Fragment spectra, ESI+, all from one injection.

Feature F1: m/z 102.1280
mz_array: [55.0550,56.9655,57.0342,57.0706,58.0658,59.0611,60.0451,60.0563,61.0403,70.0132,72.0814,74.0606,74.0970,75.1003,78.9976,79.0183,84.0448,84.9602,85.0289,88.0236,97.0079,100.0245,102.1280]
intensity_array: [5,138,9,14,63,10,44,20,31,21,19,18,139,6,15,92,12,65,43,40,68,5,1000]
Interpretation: Tentatively Triethylamine, CCN(CC)CC (C6H15N, [M+H]+). tR 1.6 min.

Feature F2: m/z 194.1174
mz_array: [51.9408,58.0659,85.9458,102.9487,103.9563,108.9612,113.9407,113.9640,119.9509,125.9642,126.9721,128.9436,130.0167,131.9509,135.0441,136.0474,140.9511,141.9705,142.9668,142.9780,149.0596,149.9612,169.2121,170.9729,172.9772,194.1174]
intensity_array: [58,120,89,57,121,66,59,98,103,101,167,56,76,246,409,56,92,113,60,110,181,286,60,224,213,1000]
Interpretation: The ion is C11H16NO2+. This scan alone may not settle the call. tR 1.6 min.

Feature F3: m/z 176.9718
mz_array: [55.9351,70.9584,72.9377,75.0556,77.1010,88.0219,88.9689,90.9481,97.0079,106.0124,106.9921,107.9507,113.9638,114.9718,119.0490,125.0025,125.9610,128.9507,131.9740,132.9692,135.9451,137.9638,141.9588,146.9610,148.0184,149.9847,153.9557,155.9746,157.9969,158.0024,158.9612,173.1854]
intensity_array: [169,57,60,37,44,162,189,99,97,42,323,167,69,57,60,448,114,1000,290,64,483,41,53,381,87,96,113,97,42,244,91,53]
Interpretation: Likely inorganic or metal-containing ion. (p = 0.80). tR 1.6 min.

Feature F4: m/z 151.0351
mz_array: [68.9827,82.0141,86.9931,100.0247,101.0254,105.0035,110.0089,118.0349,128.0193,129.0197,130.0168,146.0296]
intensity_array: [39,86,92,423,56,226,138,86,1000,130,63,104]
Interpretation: Likely magnesium adduct ion: MgC5H7N2O2+. (p = 0.79). tR 1.6 min.

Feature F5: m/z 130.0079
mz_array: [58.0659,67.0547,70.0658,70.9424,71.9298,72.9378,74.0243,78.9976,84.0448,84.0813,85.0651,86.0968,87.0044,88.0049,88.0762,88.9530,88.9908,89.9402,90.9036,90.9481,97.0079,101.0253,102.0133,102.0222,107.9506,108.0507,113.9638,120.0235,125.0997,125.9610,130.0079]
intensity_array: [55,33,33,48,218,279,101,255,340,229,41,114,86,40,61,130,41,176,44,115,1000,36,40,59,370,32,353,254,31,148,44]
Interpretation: Formula: undetermined. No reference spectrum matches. tR 1.7 min.

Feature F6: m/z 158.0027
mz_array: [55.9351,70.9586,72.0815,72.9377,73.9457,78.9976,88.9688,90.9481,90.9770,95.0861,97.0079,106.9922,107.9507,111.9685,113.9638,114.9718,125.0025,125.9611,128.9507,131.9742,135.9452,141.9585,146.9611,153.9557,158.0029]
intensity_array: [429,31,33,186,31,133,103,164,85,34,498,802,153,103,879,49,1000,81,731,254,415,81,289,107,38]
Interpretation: Likely iron adduct ion: FeC5H10O2+. This scan alone may not settle the call. (p = 0.95). tR 1.7 min.

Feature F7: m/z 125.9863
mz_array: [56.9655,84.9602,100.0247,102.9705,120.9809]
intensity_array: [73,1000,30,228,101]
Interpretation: Likely calcium adduct ion: CaC3H4NO2+. (p = 0.65). tR 1.7 min.

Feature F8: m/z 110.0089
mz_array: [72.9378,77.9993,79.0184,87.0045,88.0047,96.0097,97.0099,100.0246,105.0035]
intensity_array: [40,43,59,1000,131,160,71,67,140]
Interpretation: Likely magnesium adduct ion: MgC3H4NO2+. (p = 0.94). tR 1.7 min.

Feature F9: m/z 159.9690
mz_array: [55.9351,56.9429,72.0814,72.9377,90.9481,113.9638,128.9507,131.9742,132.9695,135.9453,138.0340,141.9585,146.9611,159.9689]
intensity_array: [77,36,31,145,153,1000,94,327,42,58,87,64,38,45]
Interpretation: Likely inorganic or metal-containing ion. (p = 0.80). tR 1.7 min.

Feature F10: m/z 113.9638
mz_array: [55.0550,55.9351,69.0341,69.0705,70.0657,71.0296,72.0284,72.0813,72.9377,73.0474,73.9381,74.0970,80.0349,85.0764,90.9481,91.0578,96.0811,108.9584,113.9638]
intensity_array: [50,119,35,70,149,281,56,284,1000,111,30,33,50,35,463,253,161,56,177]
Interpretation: Likely iron adduct ion: FeC2H4NO+. (p = 0.97). tR 1.8 min.

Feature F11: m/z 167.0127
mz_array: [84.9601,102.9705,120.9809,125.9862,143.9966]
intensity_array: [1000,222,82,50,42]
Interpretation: Likely inorganic or metal-containing ion. (p = 0.80). tR 1.8 min.

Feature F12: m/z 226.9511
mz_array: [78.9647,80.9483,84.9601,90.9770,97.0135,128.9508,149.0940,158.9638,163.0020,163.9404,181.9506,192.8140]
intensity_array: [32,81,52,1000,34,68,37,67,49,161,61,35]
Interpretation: Likely inorganic or metal-containing ion. (p = 0.80). tR 1.8 min.

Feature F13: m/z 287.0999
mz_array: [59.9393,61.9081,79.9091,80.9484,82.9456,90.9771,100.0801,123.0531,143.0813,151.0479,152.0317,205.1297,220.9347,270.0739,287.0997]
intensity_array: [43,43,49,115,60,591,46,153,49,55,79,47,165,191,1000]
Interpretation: The ion is C13H16N2NaO4+. This scan alone may not settle the call. tR 1.9 min.

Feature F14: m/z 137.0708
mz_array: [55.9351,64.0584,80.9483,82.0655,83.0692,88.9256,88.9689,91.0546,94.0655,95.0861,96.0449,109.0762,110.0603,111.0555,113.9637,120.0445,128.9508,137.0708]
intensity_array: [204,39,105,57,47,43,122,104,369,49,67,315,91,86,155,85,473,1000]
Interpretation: The ion is C7H9N2O+. tR 1.9 min.

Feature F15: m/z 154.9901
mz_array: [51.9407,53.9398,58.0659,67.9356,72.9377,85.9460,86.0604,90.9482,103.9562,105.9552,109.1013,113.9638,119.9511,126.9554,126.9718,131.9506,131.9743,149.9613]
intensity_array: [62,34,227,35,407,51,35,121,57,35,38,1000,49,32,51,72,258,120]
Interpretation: Likely inorganic or metal-containing ion. (p = 0.80). tR 1.9 min.

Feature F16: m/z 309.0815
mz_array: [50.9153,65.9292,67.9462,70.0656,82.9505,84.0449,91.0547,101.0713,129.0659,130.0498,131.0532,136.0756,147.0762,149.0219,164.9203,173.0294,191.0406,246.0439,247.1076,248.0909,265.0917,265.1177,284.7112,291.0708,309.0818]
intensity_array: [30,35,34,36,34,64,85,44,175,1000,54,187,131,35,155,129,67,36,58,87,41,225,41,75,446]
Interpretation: Small ions: 147.0762 C5H11N2O3+, 130.0498 C5H8NO3+, 129.0659 C5H9N2O2+. Formula: undetermined. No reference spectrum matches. tR 1.9 min.

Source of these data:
Organism or sample type: Homo sapiens
Instrument: Q Exactive
This injection: material: blood plasma
Project: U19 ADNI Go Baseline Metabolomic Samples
Tags: plasma
Repository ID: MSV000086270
